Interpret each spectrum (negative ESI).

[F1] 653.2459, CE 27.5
55.0187	34
57.0345	100	C3H5O-
59.0138	999	C2H3O2-
71.0139	571	C3H3O2-
85.0296	841	C4H5O2-
89.0245	904	C3H5O3-
95.0140	37
101.0245	281	C4H5O3-
113.0246	893	C5H5O3-
119.0351	391	C4H7O4-
131.0352	579	C5H7O4-
143.0353	91	C6H7O4-
161.0459	128	C6H9O5-
179.0563	511	C6H11O6-
255.1024	56	C16H15O3-
283.0978	211	C17H15O4-
311.0927	508	C18H15O5-
326.1162	325	C19H18O5-•
341.1394	390	C20H21O5-
Annotation: Ion C31H41O15-, likely [M-H]- of C31H42O15; structure open. Estimated probability 0.82.

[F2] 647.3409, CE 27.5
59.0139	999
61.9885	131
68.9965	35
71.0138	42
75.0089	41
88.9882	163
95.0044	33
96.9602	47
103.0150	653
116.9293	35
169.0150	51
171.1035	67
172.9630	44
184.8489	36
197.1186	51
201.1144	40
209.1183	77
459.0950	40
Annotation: Small ions: 171.1035 C9H15O3-, 59.0139 C2H3O2-.

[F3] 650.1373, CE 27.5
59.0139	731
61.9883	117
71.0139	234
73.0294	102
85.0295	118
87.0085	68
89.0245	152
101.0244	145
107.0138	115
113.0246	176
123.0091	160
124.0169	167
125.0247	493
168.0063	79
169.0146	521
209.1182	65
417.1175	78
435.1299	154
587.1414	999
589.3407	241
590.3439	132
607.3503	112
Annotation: Ranked ion formulas (unconfirmed): C28H28NO17- (score 0.67, explains 84%); C20H34N3O17P2- (score 0.31, explains 87%). Under C28H28NO17-: fragment formulas: 435.1299 C21H23O10-, 209.1182 C12H17O3-, 169.0146 C7H5O5-, 125.0247 C6H5O3-, 113.0246 C5H5O3-, 101.0244 C4H5O3-, 89.0245 C3H5O3-, 87.0085 C3H3O3-, 85.0295 C4H5O2-, 73.0294 C3H5O2-, 71.0139 C3H3O2-, 59.0139 C2H3O2-.

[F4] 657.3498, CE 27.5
59.0138	32
83.0503	43	C5H7O-
163.1130	32
183.1393	42	C11H19O2-
209.1184	999	C12H17O3-
211.1340	634	C12H19O3-
227.1289	134	C12H19O4-
253.0930	85	C9H17O8-
Annotation: Ion C33H53O13-, likely [M-H]- of C33H54O13; structure open. Estimated probability 0.73.

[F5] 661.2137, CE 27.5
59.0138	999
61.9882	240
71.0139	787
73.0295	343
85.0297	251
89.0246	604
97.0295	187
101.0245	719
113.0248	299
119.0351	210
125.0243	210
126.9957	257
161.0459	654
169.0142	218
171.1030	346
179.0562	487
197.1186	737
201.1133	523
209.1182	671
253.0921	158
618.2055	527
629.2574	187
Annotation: Small ions: 171.1030 C9H15O3-, 161.0459 C6H9O5-, 125.0243 C6H5O3-, 119.0351 C4H7O4-, 113.0248 C5H5O3-, 101.0245 C4H5O3-, 97.0295 C5H5O2-, 89.0246 C3H5O3-, 85.0297 C4H5O2-, 73.0295 C3H5O2-, 71.0139 C3H3O2-, 59.0138 C2H3O2-.

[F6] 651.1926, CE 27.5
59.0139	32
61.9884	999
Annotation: Tentative composition C29H37Cl2N6O5S-. Estimated probability 0.51.

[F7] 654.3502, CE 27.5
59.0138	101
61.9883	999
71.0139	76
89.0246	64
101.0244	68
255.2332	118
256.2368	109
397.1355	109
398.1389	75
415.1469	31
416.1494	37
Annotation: Small ions: 101.0244 C4H5O3-, 89.0246 C3H5O3-, 71.0139 C3H3O2-, 59.0138 C2H3O2-.

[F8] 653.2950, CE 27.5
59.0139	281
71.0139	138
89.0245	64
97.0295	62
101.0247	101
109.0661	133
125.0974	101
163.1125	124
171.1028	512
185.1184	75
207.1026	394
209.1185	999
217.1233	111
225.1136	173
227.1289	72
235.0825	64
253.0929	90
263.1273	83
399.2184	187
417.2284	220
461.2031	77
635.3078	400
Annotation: Small ions: 171.1028 C9H15O3-, 125.0974 C8H13O-, 109.0661 C7H9O-, 101.0247 C4H5O3-, 97.0295 C5H5O2-, 89.0245 C3H5O3-, 71.0139 C3H3O2-, 59.0139 C2H3O2-.

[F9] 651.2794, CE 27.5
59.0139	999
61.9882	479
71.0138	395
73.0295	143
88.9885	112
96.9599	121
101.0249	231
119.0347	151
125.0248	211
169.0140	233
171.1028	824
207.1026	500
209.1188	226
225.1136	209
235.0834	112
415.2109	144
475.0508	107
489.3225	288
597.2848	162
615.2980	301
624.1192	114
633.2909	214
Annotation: Small ions: 171.1028 C9H15O3-, 125.0248 C6H5O3-, 101.0249 C4H5O3-, 73.0295 C3H5O2-, 71.0138 C3H3O2-, 59.0139 C2H3O2-.

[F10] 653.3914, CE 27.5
59.0138	999	C2H3O2-
71.0139	248	C3H3O2-
73.0295	71	C3H5O2-
83.0139	33
85.0296	159	C4H5O2-
89.0245	135	C3H5O3-
95.0140	32
101.0245	139	C4H5O3-
113.0247	173	C5H5O3-
119.0351	42	C4H7O4-
125.0248	39
161.0457	44	C6H9O5-
491.3386	45	C29H47O6-
593.3698	493	C33H53O9-
594.3732	47
611.3799	350	C33H55O10-
612.3837	33
653.3914	358	C35H57O11- (precursor)
Annotation: Tentative composition C35H57O11-. Class: Steroids and steroid derivatives. Estimated probability 0.81.

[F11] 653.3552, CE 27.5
59.0138	80	C2H3O2-
61.9883	128
71.0139	46	C3H3O2-
101.0245	38
183.1386	58	C11H19O2-
195.1391	63	C12H19O2-
205.1230	68	C13H17O2-
207.1028	82	C12H15O3-
209.1186	138	C12H17O3-
211.1342	999	C12H19O3-
223.1341	678	C13H19O3-
225.1129	54	C12H17O4-
235.0826	37
253.0932	87	C9H17O8-
447.2246	46	C21H35O10-
459.2222	79
635.3073	64
Annotation: Tentative composition C34H53O12-. Estimated probability 0.75.

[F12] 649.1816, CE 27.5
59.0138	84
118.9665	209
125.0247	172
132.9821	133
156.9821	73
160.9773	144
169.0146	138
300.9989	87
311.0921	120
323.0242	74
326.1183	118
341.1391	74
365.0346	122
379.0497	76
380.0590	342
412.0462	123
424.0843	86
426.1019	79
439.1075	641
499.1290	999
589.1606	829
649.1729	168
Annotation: Precursor loses C2H4O2 to 589.1606. Small ions: 125.0247 C6H5O3-, 59.0138 C2H3O2-.

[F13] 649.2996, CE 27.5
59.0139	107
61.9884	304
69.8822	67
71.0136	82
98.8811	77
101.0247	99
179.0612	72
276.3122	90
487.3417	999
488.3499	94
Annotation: Small ions: 101.0247 C4H5O3-, 71.0136 C3H3O2-, 59.0139 C2H3O2-.

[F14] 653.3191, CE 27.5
59.0138	176	C2H3O2-
71.0139	95	C3H3O2-
83.0504	67	C5H7O-
89.0246	71	C3H5O3-
101.0244	77	C4H5O3-
109.0660	172	C7H9O-
125.0974	88	C8H13O-
163.1132	148	C11H15O-
171.1030	227	C9H15O3-
185.1186	62	C10H17O3-
207.1026	459	C12H15O3-
209.1184	999	C12H17O3-
217.1237	73	C14H17O2-
225.1134	244	C12H17O4-
247.1351	63	C15H19O3-
253.0928	77	C9H17O8-
263.1286	101	C15H19O4-
399.2174	143	C24H31O5-
417.2287	211	C24H33O6-
461.2033	70	C21H33O11-
635.3079	380	C33H47O12-
653.3174	969	C33H49O13- (precursor)
Annotation: Ion C33H49O13-, likely [M-H]- of C33H50O13; structure open. Estimated probability 0.78.

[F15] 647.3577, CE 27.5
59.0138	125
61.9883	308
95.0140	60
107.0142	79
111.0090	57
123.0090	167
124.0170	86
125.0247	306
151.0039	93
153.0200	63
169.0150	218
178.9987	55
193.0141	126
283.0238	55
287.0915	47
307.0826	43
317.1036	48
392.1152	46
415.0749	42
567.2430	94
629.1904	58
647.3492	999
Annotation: Small ions: 125.0247 C6H5O3-, 111.0090 C5H3O3-, 95.0140 C5H3O2-, 59.0138 C2H3O2-.

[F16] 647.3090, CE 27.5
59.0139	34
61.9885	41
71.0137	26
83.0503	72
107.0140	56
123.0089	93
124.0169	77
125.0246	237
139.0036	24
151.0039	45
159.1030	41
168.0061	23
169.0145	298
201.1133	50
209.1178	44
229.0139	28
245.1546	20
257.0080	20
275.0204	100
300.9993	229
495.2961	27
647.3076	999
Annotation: Small ions: 159.1030 C8H15O3-, 125.0246 C6H5O3-, 83.0503 C5H7O-, 71.0137 C3H3O2-, 59.0139 C2H3O2-. Ranked ion formulas (unconfirmed): C34H47O12- (score 0.39, explains 93%).

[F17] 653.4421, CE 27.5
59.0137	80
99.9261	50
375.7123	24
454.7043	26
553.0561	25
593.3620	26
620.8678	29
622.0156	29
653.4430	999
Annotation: Tentative composition C40H61O7-.

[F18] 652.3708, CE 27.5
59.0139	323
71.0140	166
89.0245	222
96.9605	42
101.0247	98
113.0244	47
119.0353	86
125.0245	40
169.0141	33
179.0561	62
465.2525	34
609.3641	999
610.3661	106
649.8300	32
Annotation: Precursor loses HNCO to 609.3641. Ranked ion formulas (unconfirmed): C34H54NO11- (score 0.87, explains 74%). Under C34H54NO11-: peaks explained: 609.3641 C33H53O10-, 179.0561 C6H11O6-, 125.0245 C6H5O3-, 119.0353 C4H7O4-, 113.0244 C5H5O3-, 101.0247 C4H5O3-, 89.0245 C3H5O3-, 71.0140 C3H3O2-, 59.0139 C2H3O2-.

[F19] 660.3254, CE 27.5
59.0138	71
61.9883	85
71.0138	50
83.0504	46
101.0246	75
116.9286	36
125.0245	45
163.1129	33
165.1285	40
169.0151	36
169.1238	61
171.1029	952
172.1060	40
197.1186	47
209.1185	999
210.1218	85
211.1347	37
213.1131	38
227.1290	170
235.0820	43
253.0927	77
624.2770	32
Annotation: Small ions: 171.1029 C9H15O3-, 169.1238 C10H17O2-, 101.0246 C4H5O3-, 59.0138 C2H3O2-. Ranked ion formulas (unconfirmed): C31H50NO14- (score 0.29, explains 89%).

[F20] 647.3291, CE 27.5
59.0138	67	C2H3O2-
71.0138	40	C3H3O2-
83.0503	42	C5H7O-
89.0246	32
101.0245	35
125.0975	38
127.1130	51	C8H15O-
163.1129	33
201.1134	999	C10H17O4-
209.1185	934	C12H17O3-
227.1290	117	C12H19O4-
235.0824	44	C9H15O7-
253.0930	172	C9H17O8-
319.1292	33
Annotation: Ion C31H51O14-, likely [M-H]- of C31H52O14; structure open. Estimated probability 0.84.

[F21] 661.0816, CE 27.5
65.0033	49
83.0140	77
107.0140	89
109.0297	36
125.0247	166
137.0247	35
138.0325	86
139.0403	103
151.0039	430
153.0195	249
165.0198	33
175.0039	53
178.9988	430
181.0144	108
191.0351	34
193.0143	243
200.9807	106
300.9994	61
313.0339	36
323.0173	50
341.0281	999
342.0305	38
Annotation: Ranked ion formulas (unconfirmed): C25H26O19P- (score 0.55, explains 100%). The first would be C25H27O19P as [M-H]-. Under C25H26O19P-: peaks explained: 341.0281 C10H14O11P-, 323.0173 C10H12O10P-, 200.9807 C3H6O8P-, 193.0143 C9H5O5-, 181.0144 C8H5O5-, 153.0195 C7H5O4-, 139.0403 C7H7O3-, 125.0247 C6H5O3-, 83.0140 C4H3O2-, 65.0033 C4HO-.

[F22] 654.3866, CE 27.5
59.0138	999	C2H3O2-
71.0138	536	C3H3O2-
85.0296	171	C4H5O2-
89.0245	351	C3H5O3-
101.0245	266	C4H5O3-
113.0251	169	C5H5O3-
152.1988	170
179.0557	261	C6H11O6-
184.2142	197
228.8646	182
258.7278	182
330.2370	181	C25H30-•
611.3802	923	C33H55O10-
654.3818	434	C34H56NO11- (precursor)
Annotation: Tentative composition C34H56NO11-. Estimated probability 0.85.

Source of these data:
Study organism: Stachyurus yunnanensis
Mass spectrometer: Q Exactive
Dataset: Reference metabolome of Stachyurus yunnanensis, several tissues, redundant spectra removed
